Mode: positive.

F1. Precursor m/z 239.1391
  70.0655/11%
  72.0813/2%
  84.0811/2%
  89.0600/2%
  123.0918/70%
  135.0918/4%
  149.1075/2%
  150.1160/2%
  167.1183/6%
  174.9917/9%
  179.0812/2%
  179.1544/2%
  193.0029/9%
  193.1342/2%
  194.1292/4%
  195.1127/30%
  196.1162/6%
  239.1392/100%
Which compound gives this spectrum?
Best ion formula, uncertain: C12H19N2O3+. RT 0.5 min.
Structure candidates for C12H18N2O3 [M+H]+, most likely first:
  NCCCNC(Cc1ccc(O)cc1)C(=O)O (0.23)
  other (0.77)
Peaks:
  70.0655 = C4H8N+
  123.0918 = C7H11N2+
  135.0918 = C8H11N2+
  167.1183 = C9H15N2O+ (C3H4O2 lost)
  195.1127 = C10H15N2O2+ (C2H4O lost)
  239.1392 = C12H19N2O3+ (precursor)

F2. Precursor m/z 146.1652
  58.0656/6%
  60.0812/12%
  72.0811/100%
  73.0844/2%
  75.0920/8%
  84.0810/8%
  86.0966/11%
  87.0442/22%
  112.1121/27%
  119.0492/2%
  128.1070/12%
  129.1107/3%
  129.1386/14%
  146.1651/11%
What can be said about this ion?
[M+H]+ of C7H19N3, probably spermidine, NCCCCNCCCN. RT 0.3 min.
Structure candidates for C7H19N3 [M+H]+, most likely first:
  spermidine, NCCCCNCCCN (0.89)
  other (0.11)
Peaks:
  58.0656 = C3H8N+ (C4H12N2 lost)
  60.0812 = C3H10N+ (C4H10N2 lost)
  72.0811 = C4H10N+ (piece *CCCCN)
  75.0920 = C3H11N2+ (C4H9N lost)
  86.0966 = C5H12N+ (C2H8N2 lost)
  129.1386 = C7H17N2+ (NH3 lost)
  146.1651 = C7H20N3+ (precursor)

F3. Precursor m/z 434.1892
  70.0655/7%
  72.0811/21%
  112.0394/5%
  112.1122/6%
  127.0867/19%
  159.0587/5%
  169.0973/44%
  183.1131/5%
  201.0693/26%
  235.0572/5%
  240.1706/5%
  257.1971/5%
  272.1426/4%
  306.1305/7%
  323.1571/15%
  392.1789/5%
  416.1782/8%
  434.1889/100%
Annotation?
Ion C17H32N5O4S2+, likely [M+H]+ of C17H31N5O4S2; structure open. Likely class: Carboxylic acids and derivatives. RT 0.4 min.
Peaks:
  70.0655 = C4H8N+
  72.0811 = C4H10N+
  112.0394 = C5H6NO2+
  112.1122 = C7H14N+
  127.0867 = C6H11N2O+
  159.0587 = C6H11N2OS+
  169.0973 = C8H13N2O2+
  183.1131 = C9H15N2O2+
  240.1706 = C12H22N3O2+
  257.1971 = C12H25N4O2+
  272.1426 = C12H22N3O2S+
  306.1305 = C12H24N3O2S2+
  323.1571 = C12H27N4O2S2+
  392.1789 = C15H30N5O3S2+ (C2H2O lost)
  416.1782 = C17H30N5O3S2+ (H2O lost)
  434.1889 = C17H32N5O4S2+ (precursor)

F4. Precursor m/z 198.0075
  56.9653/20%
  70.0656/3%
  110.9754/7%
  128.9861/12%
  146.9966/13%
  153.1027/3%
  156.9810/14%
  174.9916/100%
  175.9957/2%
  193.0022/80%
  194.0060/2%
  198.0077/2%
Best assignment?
Reads as calcium adduct ion (CaC6H8NO4+). RT 0.4 min.

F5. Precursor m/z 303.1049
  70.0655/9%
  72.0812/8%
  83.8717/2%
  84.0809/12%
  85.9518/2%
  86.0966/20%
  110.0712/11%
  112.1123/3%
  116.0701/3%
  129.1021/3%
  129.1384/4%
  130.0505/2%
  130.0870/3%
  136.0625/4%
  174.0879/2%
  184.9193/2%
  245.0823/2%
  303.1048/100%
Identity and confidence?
By mass alone: 116.0701 C5H10NO2+, 112.1123 C7H14N+, 110.0712 C5H8N3+, 86.0966 C5H12N+, 84.0809 C5H10N+, 72.0812 C4H10N+, 70.0655 C4H8N+. Tentative formulas, best first: C9H15N6O6+ (score 0.12, explains 78%). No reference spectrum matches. RT 0.5 min.

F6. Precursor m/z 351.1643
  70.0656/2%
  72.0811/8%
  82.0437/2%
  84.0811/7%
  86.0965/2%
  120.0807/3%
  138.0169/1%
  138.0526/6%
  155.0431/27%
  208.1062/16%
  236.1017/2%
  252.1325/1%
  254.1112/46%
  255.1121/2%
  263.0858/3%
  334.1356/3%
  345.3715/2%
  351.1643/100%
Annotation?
Tentatively Asn-Val-Pro, CC(C)C(NC(=O)C(N)CC(N)=O)C(=O)N1CCCC1C(=O)O or a related isomer (C14H24N4O5, [M+Na]+). A better scan would help confirm this. RT 0.5 min.
Structure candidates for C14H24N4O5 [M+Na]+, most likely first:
  Asn-Val-Pro, CC(C)C(NC(=O)C(N)CC(N)=O)C(=O)N1CCCC1C(=O)O (0.53)
  other (0.47)
Peaks:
  70.0656 = C4H8N+
  72.0811 = C4H10N+
  84.0811 = C5H10N+
  120.0807 = C8H10N+
  138.0526 = C5H9NNaO2+
  155.0431 = C4H8N2NaO3+
  208.1062 = C8H15N3NaO2+
  236.1017 = C9H15N3NaO3+
  254.1112 = C9H17N3NaO4+ (C5H7NO lost)
  351.1643 = C14H24N4NaO5+ (precursor)

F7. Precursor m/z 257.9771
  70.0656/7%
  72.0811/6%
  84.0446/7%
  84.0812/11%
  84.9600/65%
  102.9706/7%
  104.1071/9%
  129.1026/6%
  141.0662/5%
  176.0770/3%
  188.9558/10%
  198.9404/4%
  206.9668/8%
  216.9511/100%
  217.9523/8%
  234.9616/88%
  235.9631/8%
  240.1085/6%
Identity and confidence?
Likely inorganic or metal-containing ion. RT 0.2 min.

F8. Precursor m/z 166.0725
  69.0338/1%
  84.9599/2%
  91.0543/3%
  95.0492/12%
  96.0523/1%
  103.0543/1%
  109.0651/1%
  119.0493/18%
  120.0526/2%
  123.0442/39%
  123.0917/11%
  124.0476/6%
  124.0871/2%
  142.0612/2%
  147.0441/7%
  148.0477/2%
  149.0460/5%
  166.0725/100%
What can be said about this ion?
Best ion formula, uncertain: C6H8N5O+. RT 0.3 min.

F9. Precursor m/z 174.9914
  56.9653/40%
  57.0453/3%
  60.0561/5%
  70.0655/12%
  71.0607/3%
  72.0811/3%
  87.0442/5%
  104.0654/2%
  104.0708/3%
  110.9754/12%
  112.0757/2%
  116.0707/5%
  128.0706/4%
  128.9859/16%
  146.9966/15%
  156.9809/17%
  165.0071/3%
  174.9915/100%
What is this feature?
Reads as calcium adduct ion (CaC4H7O5+). RT 0.3 min.

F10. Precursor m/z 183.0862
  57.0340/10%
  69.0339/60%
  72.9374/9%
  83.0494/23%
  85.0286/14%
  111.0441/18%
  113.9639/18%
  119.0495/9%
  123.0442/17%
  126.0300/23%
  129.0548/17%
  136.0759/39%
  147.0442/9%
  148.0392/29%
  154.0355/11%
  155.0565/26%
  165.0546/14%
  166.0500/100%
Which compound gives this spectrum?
Tentatively Mannitol, OCC(O)C(O)C(O)C(O)CO or a related isomer (C6H14O6, [M+H]+). RT 0.4 min.

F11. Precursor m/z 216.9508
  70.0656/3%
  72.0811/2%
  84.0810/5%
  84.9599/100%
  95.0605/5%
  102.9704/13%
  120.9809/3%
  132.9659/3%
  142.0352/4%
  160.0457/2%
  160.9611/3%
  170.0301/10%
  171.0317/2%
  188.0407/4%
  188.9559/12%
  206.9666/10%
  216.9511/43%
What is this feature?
Likely inorganic or metal-containing ion. RT 0.2 min.

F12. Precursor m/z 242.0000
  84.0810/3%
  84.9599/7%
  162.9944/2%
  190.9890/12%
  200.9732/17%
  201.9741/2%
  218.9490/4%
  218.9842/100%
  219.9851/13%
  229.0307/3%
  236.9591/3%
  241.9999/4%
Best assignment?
Likely inorganic or metal-containing ion. RT 0.2 min.

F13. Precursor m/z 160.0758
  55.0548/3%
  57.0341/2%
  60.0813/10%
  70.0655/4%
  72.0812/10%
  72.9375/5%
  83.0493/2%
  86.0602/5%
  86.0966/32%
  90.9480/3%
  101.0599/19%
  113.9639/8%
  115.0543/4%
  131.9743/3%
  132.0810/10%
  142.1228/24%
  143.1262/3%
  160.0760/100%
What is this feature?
Ion C10H10NO+, likely [M+H]+ of C10H9NO; structure open. RT 0.4 min.

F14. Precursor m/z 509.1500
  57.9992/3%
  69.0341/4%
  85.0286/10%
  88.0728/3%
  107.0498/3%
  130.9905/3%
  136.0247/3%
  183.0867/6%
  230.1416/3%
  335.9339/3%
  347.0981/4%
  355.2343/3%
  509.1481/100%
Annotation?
Best ion formula, uncertain: C18H30NaO15+. A better scan would help confirm this. RT 0.4 min.
Structure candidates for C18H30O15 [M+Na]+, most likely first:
  OCC1OC(CO)(OCC23OCC4OC(CO)(OCC(O2)C(O)C3O)C(O)C4O)C(O)C1O (0.10)
  OCC1OC(OC2C(CO)OC(OC3C4COC(O4)C(O)C3O)C(O)C2O)C(O)C(O)C1O (0.07)
  OCC1OC(CO)(OCC2OC(CO)(OCC3OC4(CO4)C(O)C3O)C(O)C2O)C(O)C1O (0.04)
  other (0.79)
Peaks:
  69.0341 = C4H5O+
  85.0286 = C4H5O2+
  107.0498 = C7H7O+
  183.0867 = C6H15O6+
  347.0981 = C14H19O10+
  509.1481 = C18H30NaO15+ (precursor)

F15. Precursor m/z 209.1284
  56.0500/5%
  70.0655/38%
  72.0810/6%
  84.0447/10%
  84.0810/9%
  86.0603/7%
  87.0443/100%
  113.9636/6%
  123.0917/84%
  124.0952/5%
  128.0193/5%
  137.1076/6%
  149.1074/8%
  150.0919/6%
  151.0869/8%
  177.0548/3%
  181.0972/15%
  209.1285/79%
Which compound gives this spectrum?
Ion formula C11H17N2O2+; adduct and structure open. A better scan would help confirm this. RT 0.4 min.
Peaks:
  56.0500 = C3H6N+
  70.0655 = C4H8N+
  72.0810 = C4H10N+
  84.0447 = C4H6NO+
  84.0810 = C5H10N+
  86.0603 = C4H8NO+
  87.0443 = C4H7O2+
  123.0917 = C7H11N2+ (C4H6O2 lost)
  137.1076 = C8H13N2+ (C3H4O2 lost)
  149.1074 = C9H13N2+ (C2H4O2 lost)
  150.0919 = C9H12NO+ (C2H5NO lost)
  151.0869 = C8H11N2O+ (C3H6O lost)
  181.0972 = C9H13N2O2+ (C2H4 lost)
  209.1285 = C11H17N2O2+ (precursor)

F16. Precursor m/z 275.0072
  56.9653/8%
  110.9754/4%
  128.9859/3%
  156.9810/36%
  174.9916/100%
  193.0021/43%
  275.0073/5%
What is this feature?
Likely metal adduct ion. RT 0.4 min.

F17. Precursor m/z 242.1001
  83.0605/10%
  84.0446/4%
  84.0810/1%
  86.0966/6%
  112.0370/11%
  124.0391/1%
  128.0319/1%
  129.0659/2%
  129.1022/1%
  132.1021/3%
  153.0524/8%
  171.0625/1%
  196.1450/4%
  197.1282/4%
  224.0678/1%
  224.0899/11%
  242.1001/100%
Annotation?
[M+Na]+ of C9H17NO5, probably pantothenic acid, CC(C)(CO)C(O)C(=O)NCCC(=O)O. Likely class: Organooxygen compounds. RT 0.5 min.
Structure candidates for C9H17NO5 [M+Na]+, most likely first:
  pantothenic acid, CC(C)(CO)C(O)C(=O)NCCC(=O)O (0.88)
  other (0.12)
Peaks:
  84.0446 = C4H6NO+
  84.0810 = C5H10N+
  86.0966 = C5H12N+
  112.0370 = C3H7NNaO2+
  124.0391 = C6H6NO2+
  128.0319 = C3H7NNaO3+
  132.1021 = C6H14NO2+
  153.0524 = C6H10NaO3+ (C3H7NO2 lost)
  171.0625 = C6H12NaO4+ (C3H5NO lost)
  224.0899 = C9H15NNaO4+ (H2O lost)
  242.1001 = C9H17NNaO5+ (precursor)

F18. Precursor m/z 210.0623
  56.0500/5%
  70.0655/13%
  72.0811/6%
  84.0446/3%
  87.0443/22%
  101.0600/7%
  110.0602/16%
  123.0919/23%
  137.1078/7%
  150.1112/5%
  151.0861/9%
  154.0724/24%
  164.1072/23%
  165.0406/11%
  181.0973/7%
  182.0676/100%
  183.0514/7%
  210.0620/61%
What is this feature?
Ion C7H8N5O3+, likely [M+H]+ of C7H7N5O3; structure open. RT 0.5 min.
Structure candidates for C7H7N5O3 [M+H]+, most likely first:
  2-amino-8-methyl-3,5-dihydropteridine-4,6,7-trione, Cn1c(=O)c(=O)[nH]c2c(=O)[nH]c(N)nc21 (0.18)
  2-amino-3-methyl-5,8-dihydropteridine-4,6,7-trione, Cn1c(N)nc2[nH]c(=O)c(=O)[nH]c2c1=O (0.08)
  Taylorflavin A, Cn1nc2[nH]c(=O)n(C)c(=O)c2nc1=O (0.03)
  other (0.71)
Peaks:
  56.0500 = C3H6N+
  70.0655 = C4H8N+
  87.0443 = C4H7O2+
  154.0724 = C5H8N5O+ (C2O2 lost)
  165.0406 = C6H5N4O2+ (CH3NO lost)
  182.0676 = C6H8N5O2+ (CO lost)
  183.0514 = C6H7N4O3+ (HCN lost)
  210.0620 = C7H8N5O3+ (precursor)

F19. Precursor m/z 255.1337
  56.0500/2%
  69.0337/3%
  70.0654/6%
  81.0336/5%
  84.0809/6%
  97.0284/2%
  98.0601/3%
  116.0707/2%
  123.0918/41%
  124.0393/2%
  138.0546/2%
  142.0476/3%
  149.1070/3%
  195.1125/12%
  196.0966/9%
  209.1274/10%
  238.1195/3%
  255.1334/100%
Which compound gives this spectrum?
Best ion formula, uncertain: C12H19N2O4+. RT 0.5 min.
Structure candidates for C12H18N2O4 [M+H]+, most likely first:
  CC(C)C(NC(=O)CNCc1ccco1)C(=O)O (0.21)
  CC(=O)NCCCC(NCc1ccco1)C(=O)O (in silico) (0.04)
  other (0.75)
Peaks:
  56.0500 = C3H6N+
  69.0337 = C4H5O+
  70.0654 = C4H8N+
  81.0336 = C5H5O+
  84.0809 = C5H10N+
  97.0284 = C5H5O2+
  98.0601 = C5H8NO+
  116.0707 = C5H10NO2+
  123.0918 = C7H11N2+
  124.0393 = C6H6NO2+
  138.0546 = C7H8NO2+
  149.1070 = C9H13N2+
  195.1125 = C10H15N2O2+ (C2H4O2 lost)
  196.0966 = C10H14NO3+ (C2H5NO lost)
  255.1334 = C12H19N2O4+ (precursor)

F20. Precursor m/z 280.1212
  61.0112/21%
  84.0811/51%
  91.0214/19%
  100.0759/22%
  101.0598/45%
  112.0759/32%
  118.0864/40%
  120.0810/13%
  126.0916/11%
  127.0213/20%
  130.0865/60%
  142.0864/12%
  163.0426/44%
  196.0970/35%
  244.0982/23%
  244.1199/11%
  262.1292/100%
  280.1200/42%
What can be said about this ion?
Best ion formula, uncertain: C11H22NO5S+. RT 0.4 min.
Peaks:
  61.0112 = C2H5S+
  84.0811 = C5H10N+
  91.0214 = C3H7OS+
  100.0759 = C5H10NO+
  101.0598 = C5H9O2+
  112.0759 = C6H10NO+
  118.0864 = C5H12NO2+
  120.0810 = C8H10N+
  126.0916 = C7H12NO+
  127.0213 = C6H7OS+
  130.0865 = C6H12NO2+
  142.0864 = C7H12NO2+
  163.0426 = C6H11O3S+
  196.0970 = C10H14NO3+ (CH8O2S lost)
  280.1200 = C11H22NO5S+ (precursor)

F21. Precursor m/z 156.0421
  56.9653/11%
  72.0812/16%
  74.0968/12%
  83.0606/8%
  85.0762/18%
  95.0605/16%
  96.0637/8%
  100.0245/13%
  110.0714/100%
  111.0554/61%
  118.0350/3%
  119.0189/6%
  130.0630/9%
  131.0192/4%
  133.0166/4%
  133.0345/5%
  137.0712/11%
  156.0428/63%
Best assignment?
Likely inorganic or metal-containing ion. A better scan would help confirm this. RT 0.3 min.

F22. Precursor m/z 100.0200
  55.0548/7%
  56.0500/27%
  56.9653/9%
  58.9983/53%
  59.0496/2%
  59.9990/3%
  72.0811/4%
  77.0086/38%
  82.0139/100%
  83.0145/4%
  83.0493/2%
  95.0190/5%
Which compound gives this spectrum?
No confident formula. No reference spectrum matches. RT 0.2 min.

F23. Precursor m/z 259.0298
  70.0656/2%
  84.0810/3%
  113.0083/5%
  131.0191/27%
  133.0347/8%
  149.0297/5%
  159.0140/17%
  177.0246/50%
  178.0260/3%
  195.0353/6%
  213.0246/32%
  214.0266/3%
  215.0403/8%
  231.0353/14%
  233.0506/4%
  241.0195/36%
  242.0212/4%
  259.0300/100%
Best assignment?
Precursor loses H2O to 241.0195, CO to 231.0353, CO2 to 215.0403, CH2O2 to 213.0246. Tentative formulas, best first: C10H12ClN2O2S+ (score 0.81, explains 68%); C9H12N2O3PS+ (score 0.10, explains 70%). The first would be C10H11ClN2O2S as [M+H]+. Assuming C10H12ClN2O2S+: assigned ions: 241.0195 C10H10ClN2OS+, 231.0353 C9H12ClN2OS+, 215.0403 C9H12ClN2S+, 213.0246 C9H10ClN2S+, 177.0246 C6H10ClN2S+, 84.0810 C5H10N+, 70.0656 C4H8N+. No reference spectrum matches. RT 0.4 min.

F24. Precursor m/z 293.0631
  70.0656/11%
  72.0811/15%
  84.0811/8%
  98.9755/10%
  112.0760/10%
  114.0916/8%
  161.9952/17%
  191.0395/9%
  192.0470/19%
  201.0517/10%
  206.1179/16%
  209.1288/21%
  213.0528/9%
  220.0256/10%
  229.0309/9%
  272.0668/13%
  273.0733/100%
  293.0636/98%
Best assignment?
Likely metal adduct ion. RT 0.3 min.

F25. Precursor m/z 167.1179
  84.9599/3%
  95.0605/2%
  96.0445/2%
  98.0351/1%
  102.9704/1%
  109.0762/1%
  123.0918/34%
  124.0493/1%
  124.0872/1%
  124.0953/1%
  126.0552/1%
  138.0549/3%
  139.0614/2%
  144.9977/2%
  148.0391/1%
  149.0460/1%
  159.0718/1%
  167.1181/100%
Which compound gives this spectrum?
Best ion formula, uncertain: C9H15N2O+. RT 0.4 min.
Peaks:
  95.0605 = C5H7N2+ (C4H8O lost)
  96.0445 = C5H6NO+ (C4H9N lost)
  123.0918 = C7H11N2+ (C2H4O lost)
  167.1181 = C9H15N2O+ (precursor)

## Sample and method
Source: Rattus norvegicus
Instrument: Q Exactive
Preparation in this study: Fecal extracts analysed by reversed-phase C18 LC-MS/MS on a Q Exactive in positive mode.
Material: feces
Treatment: prebiotic diet
Setting: normal light-dark cycle
Dataset: ONR Primary - Rat - fecal
